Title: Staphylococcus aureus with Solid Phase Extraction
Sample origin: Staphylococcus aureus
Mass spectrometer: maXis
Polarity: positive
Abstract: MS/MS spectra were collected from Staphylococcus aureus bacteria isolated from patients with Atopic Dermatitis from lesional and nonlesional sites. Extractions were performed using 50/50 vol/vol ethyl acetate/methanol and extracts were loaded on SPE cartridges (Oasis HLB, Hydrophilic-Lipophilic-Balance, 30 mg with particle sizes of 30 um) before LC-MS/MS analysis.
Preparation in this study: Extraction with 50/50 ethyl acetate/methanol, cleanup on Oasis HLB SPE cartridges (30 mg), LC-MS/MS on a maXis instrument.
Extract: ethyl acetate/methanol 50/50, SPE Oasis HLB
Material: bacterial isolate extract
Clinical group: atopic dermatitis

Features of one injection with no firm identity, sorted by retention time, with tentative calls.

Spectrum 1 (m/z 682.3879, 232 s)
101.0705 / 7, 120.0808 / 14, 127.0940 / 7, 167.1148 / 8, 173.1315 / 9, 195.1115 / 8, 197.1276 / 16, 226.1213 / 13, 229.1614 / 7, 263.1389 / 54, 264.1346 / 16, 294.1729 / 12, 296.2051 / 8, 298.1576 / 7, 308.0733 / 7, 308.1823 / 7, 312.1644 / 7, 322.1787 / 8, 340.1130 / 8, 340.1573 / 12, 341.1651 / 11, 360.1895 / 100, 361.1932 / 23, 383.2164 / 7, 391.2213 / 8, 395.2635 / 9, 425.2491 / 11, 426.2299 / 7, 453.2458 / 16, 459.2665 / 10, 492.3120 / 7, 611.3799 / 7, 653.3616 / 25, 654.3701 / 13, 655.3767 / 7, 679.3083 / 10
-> Low-mass fragments fit 120.0808 C8H10N+, 101.0705 C4H9N2O+.

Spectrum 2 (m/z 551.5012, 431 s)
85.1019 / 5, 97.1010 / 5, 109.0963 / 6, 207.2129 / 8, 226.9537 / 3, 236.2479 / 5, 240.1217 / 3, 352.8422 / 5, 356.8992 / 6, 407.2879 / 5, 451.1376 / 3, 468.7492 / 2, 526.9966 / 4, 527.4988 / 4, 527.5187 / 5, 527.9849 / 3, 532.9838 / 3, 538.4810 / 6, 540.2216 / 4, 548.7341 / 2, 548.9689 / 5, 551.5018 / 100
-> Low-mass fragments fit 97.1010 C7H13+, 85.1019 C6H13+.

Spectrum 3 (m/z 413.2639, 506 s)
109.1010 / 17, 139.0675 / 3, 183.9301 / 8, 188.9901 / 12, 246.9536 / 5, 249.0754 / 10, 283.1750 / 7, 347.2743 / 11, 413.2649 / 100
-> Candidate ion formulas, none certain: C19H42O7P+, score 0.16.

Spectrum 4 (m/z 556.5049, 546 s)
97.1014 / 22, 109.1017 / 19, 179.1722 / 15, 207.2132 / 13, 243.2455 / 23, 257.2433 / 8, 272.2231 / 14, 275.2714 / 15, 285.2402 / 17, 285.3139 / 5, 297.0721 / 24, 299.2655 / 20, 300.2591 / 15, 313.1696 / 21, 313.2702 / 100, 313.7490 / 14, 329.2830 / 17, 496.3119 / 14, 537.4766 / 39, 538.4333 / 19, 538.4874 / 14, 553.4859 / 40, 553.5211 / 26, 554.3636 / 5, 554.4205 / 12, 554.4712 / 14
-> Low-mass fragments fit 109.1017 C8H13+, 97.1014 C7H13+.

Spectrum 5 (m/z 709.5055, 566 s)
95.0855 / 4 "C7H11+", 181.0868 / 4 "C10H13O3+", 299.2552 / 6 "C18H35O3+", 313.2541 / 5 "C22H33O+", 421.2307 / 5 "C20H38O7P+", 537.4895 / 100 "C34H65O4+", 538.3954 / 8, 538.4906 / 41, 539.4784 / 12, 551.5055 / 6 "C35H67O4+"
-> Ion formula probably C37H74O10P+.

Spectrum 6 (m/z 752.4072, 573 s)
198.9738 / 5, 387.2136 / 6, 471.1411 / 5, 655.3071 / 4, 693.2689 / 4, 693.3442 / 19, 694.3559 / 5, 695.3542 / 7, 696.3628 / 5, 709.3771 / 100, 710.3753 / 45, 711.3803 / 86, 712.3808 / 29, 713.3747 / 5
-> Candidate ion formulas, none certain: C47H62NO3S2+, score 0.16.

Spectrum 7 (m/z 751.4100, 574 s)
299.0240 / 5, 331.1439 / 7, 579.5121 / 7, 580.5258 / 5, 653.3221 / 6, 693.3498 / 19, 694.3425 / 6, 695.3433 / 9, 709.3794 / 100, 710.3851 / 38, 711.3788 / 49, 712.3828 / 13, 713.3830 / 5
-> Not annotated.
